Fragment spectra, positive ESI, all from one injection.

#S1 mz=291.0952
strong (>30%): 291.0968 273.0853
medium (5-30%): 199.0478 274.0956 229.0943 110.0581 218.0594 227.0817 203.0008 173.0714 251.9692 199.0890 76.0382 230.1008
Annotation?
Neutral losses: H2O to 273.0853. Low-mass fragments fit 76.0382 C2H6NO2+. Elutes at 127 s.

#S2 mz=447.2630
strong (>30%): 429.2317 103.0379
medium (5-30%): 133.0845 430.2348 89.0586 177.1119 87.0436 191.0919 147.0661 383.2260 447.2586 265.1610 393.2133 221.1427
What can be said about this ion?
Low-mass fragments fit 103.0379 C4H7O3+, 89.0586 C4H9O2+, 87.0436 C4H7O2+. Possible markers: 89.0586 (polyethylene glycol unit). Elutes at 156 s.

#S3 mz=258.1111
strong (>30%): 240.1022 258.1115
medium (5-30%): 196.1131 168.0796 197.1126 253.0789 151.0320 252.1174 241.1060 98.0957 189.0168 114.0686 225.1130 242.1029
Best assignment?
C15H16NO3+; most likely C15H15NO3 as [M+H]+. No structure assigned. A better scan would help confirm this. Elutes at 133 s.
Peaks: m/z 168.0796 C12H10N+ (loss of C3H6O3); m/z 240.1022 C15H14NO2+ (loss of H2O); m/z 258.1115 precursor

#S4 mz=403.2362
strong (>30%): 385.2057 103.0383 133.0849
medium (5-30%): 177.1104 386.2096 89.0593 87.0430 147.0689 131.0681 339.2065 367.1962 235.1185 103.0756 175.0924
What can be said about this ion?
Reads as magnesium adduct ion (MgC14H36N4O6Na+). Elutes at 151 s.

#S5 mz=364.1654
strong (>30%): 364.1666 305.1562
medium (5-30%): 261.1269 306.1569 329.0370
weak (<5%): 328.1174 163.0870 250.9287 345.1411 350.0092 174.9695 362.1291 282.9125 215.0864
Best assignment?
Ion formula probably C21H22N3O3+. Elutes at 141 s.

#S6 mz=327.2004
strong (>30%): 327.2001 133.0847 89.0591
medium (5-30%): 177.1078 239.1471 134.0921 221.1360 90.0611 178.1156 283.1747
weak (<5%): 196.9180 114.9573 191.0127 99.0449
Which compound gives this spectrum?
[M+H]+ of C14H30O8: heptaethylene glycol, OCCOCCOCCOCCOCCOCCOCCO. A better scan would help confirm this. Elutes at 138 s.
Ranked candidates for C14H30O8 [M+H]+: heptaethylene glycol, OCCOCCOCCOCCOCCOCCOCCO 0.92; other 0.08
Peaks: m/z 89.0591 C4H9O2+; m/z 133.0847 C6H13O3+; m/z 239.1471 C10H23O6+ (loss of C4H8O2); m/z 283.1747 C12H27O7+ (loss of C2H4O); m/z 327.2001 precursor

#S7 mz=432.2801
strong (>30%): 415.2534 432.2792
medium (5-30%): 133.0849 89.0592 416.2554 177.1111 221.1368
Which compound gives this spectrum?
[M+NH4]+ of C18H38O10, probably Nonaethylene glycol, OCCOCCOCCOCCOCCOCCOCCOCCOCCO. Class: Organooxygen compounds. Elutes at 155 s.
Ranked candidates for C18H38O10 [M+NH4]+: Nonaethylene glycol, OCCOCCOCCOCCOCCOCCOCCOCCOCCO 0.87; other 0.13
Peaks: m/z 89.0592 C4H9O2+; m/z 133.0849 C6H13O3+; m/z 177.1111 C8H17O4+; m/z 221.1368 C10H21O5+; m/z 415.2534 C18H39O10+ (loss of NH3); m/z 432.2792 precursor

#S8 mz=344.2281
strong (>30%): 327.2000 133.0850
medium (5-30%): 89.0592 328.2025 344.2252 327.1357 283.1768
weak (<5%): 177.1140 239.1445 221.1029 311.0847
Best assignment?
[M+NH4]+ of C14H30O8, probably heptaethylene glycol, OCCOCCOCCOCCOCCOCCOCCO. A better scan would help confirm this. Elutes at 137 s.
Ranked candidates for C14H30O8 [M+NH4]+: heptaethylene glycol, OCCOCCOCCOCCOCCOCCOCCO 0.89; other 0.11
Peaks: m/z 89.0592 C4H9O2+; m/z 133.0850 C6H13O3+; m/z 327.2000 C14H31O8+ (loss of NH3); m/z 344.2252 precursor

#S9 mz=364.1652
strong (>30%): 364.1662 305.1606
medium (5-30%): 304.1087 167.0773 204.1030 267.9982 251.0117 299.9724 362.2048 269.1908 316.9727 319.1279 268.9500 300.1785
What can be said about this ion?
Ion formula probably C21H22N3O3+. A better scan would help confirm this. Elutes at 142 s.

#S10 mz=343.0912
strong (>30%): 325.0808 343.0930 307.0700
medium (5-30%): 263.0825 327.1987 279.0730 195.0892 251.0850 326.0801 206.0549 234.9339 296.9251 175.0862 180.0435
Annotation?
C17H15N2O6+; most likely C17H14N2O6 as [M+H]+. No structure assigned. A better scan would help confirm this. Elutes at 132 s.
Peaks: m/z 175.0862 C10H11N2O+; m/z 263.0825 C16H11N2O2+ (loss of CH4O4); m/z 279.0730 C13H13NO6+•; m/z 307.0700 C17H11N2O4+ (loss of 2 H2O); m/z 325.0808 C17H13N2O5+ (loss of H2O); m/z 343.0930 precursor

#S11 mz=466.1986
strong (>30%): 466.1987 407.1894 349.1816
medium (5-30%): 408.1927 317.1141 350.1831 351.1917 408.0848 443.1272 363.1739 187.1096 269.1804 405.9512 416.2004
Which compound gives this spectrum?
Not annotated. Elutes at 158 s.

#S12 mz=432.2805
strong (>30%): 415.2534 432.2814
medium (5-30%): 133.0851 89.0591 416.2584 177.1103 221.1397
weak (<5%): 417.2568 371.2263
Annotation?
[M+NH4]+ of C18H38O10, probably Nonaethylene glycol, OCCOCCOCCOCCOCCOCCOCCOCCOCCO. Class: Organooxygen compounds. Elutes at 154 s.
Ranked candidates for C18H38O10 [M+NH4]+: Nonaethylene glycol, OCCOCCOCCOCCOCCOCCOCCOCCOCCO 0.87; other 0.13
Peaks: m/z 89.0591 C4H9O2+; m/z 133.0851 C6H13O3+; m/z 415.2534 C18H39O10+ (loss of NH3); m/z 432.2814 precursor

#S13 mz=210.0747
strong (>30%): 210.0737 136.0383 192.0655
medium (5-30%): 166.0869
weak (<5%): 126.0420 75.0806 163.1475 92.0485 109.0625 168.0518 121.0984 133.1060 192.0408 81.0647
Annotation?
Tentative formulas, best first: C10H12NO4+, score 0.92. If right, neutral C10H11NO4, [M+H]+. Under C10H12NO4+: fragments: 192.0655 C10H10NO3+, 166.0869 C9H12NO2+, 136.0383 C7H6NO2+, 92.0485 C6H6N+. Elutes at 149 s.

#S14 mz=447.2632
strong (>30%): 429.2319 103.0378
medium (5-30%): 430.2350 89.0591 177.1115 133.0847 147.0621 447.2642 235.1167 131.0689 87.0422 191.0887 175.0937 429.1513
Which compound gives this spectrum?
Low-mass fragments fit 103.0378 C4H7O3+, 89.0591 C4H9O2+. Possible markers: 89.0591 (polyethylene glycol unit). Elutes at 157 s.

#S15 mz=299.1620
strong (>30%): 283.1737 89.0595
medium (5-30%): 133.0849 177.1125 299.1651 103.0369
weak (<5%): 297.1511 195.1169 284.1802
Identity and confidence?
Ion formula probably C19H23O3+. A better scan would help confirm this. Much of the strong signal is not assigned to this ion. Elutes at 128 s.

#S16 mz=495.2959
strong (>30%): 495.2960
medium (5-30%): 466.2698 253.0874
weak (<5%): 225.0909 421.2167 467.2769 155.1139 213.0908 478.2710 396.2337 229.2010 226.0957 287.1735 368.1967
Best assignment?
Tentative formulas, best first: C28H39N4O4+, score 0.43. Elutes at 157 s.

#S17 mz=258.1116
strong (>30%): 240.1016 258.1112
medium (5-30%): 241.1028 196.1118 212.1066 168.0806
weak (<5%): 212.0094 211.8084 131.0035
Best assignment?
Tentative formulas, best first: C15H16NO3+, score 0.94. If right, neutral C15H15NO3, [M+H]+. Under C15H16NO3+: main product ions: 240.1016 C15H14NO2+, 212.1066 C14H14NO+, 196.1118 C14H14N+, 168.0806 C12H10N+. Neutral losses: H2O to 240.1016, CH2O2 to 212.1066. Elutes at 134 s.

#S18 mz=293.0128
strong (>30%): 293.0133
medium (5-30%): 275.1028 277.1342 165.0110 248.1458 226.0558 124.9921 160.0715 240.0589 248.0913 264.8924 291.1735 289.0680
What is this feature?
Ion formula probably C9H10N4NaO2S2+. A better scan would help confirm this. Elutes at 148 s.

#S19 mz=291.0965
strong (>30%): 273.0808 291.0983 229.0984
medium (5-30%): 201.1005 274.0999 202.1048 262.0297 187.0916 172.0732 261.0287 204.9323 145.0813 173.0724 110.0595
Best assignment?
Ion formula C14H15N2O5+; adduct and structure open. A better scan would help confirm this. Much of the strong signal is not assigned to this ion. Elutes at 126 s.

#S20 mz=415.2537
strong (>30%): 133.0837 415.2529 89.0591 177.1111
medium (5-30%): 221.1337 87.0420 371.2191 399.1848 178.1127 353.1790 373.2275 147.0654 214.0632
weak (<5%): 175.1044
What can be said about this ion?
Ion formula C18H39O10+; adduct and structure open. A better scan would help confirm this. Elutes at 154 s.

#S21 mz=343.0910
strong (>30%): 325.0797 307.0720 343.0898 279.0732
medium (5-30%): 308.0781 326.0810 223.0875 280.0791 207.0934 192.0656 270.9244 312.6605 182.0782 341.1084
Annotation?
C17H15N2O6+; most likely C17H14N2O6 as [M+H]+. No structure assigned. Elutes at 131 s.
Peaks: m/z 192.0656 C10H10NO3+; m/z 223.0875 C14H11N2O+; m/z 279.0732 C13H13NO6+•; m/z 307.0720 C17H11N2O4+ (loss of 2 H2O); m/z 325.0797 C17H13N2O5+ (loss of H2O); m/z 343.0898 precursor

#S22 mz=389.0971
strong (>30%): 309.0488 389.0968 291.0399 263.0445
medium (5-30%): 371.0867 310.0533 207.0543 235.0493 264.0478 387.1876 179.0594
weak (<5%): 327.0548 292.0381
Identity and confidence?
C18H17N2O8+; most likely C18H16N2O8 as [M+H]+. No structure assigned. Elutes at 126 s.
Peaks: m/z 179.0594 C12H7N2+; m/z 207.0543 C13H7N2O+; m/z 309.0488 C16H9N2O5+ (loss of C2H8O3); m/z 371.0867 C18H15N2O7+ (loss of H2O); m/z 389.0968 precursor

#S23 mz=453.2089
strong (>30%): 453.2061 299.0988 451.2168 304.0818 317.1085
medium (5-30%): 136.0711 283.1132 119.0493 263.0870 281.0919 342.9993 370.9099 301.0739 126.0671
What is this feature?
Ion formula C18H38KO10+; adduct and structure open. This ion alone may not settle the call. Elutes at 155 s.

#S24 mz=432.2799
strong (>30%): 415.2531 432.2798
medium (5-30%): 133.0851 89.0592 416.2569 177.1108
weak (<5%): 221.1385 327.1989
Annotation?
[M+NH4]+ of C18H38O10, probably Nonaethylene glycol, OCCOCCOCCOCCOCCOCCOCCOCCOCCO. Class: Organooxygen compounds. Elutes at 155 s.
Ranked candidates for C18H38O10 [M+NH4]+: Nonaethylene glycol, OCCOCCOCCOCCOCCOCCOCCOCCOCCO 0.87; other 0.13
Peaks: m/z 89.0592 C4H9O2+; m/z 133.0851 C6H13O3+; m/z 177.1108 C8H17O4+; m/z 221.1385 C10H21O5+; m/z 415.2531 C18H39O10+ (loss of NH3); m/z 432.2798 precursor

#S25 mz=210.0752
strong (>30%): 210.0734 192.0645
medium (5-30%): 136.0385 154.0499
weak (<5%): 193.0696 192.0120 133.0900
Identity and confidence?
Tentative formulas, best first: C10H12NO4+, score 0.93. If right, neutral C10H11NO4, [M+H]+. Under C10H12NO4+: main product ions: 192.0645 C10H10NO3+, 154.0499 C7H8NO3+, 136.0385 C7H6NO2+. Neutral losses: H2O to 192.0645. Elutes at 149 s.

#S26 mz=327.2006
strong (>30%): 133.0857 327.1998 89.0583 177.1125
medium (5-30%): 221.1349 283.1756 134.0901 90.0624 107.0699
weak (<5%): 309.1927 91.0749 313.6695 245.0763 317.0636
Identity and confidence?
[M+H]+ of C14H30O8: heptaethylene glycol, OCCOCCOCCOCCOCCOCCOCCO. Class: Organooxygen compounds. A better scan would help confirm this. Elutes at 139 s.
Ranked candidates for C14H30O8 [M+H]+: heptaethylene glycol, OCCOCCOCCOCCOCCOCCOCCO 0.92; other 0.08
Peaks: m/z 91.0749 C4H11O2+; m/z 107.0699 C4H11O3+; m/z 133.0857 C6H13O3+; m/z 177.1125 C8H17O4+; m/z 283.1756 C12H27O7+ (loss of C2H4O); m/z 327.1998 precursor

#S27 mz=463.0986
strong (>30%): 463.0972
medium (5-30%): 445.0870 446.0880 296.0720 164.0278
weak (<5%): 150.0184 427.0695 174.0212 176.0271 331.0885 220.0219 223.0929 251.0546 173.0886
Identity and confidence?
Tentative formulas, best first: C23H17FN4O4P+, score 0.25. Neutral losses: H2O to 445.0870. Elutes at 145 s.

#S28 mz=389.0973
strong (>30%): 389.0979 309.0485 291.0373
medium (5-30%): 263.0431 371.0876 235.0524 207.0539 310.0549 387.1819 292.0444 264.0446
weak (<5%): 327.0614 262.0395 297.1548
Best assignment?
C18H17N2O8+; most likely C18H16N2O8 as [M+H]+. No structure assigned. Elutes at 127 s.
Peaks: m/z 207.0539 C13H7N2O+; m/z 291.0373 C13H9NO7+•; m/z 292.0444 C13H10NO7+ (loss of C5H7NO); m/z 309.0485 C16H9N2O5+ (loss of C2H8O3); m/z 310.0549 C13H12NO8+ (loss of C5H5N); m/z 327.0614 C16H11N2O6+ (loss of C2H6O2); m/z 371.0876 C18H15N2O7+ (loss of H2O); m/z 389.0979 precursor

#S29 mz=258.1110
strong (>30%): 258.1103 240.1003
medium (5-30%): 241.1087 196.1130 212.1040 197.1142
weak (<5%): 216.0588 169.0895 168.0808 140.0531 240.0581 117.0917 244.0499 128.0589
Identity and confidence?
Ion formula probably C13H17NNaO3+. This ion alone may not settle the call. Elutes at 136 s.
Peaks: m/z 168.0808 C12H10N+ (loss of CH7NaO3); m/z 212.1040 C12H15NNaO+ (loss of CH2O2); m/z 240.1003 C13H15NNaO2+ (loss of H2O); m/z 258.1103 precursor

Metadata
Organism or sample type: Homo sapiens
MS platform: maXis impact HD
Material: stool (fecal swab)
Extract: 90% ethanol-water
Method: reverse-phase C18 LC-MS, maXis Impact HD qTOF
Project: American Gut Phase 1 - Metabolomics
Keywords: human, stool, fecal, metabolome
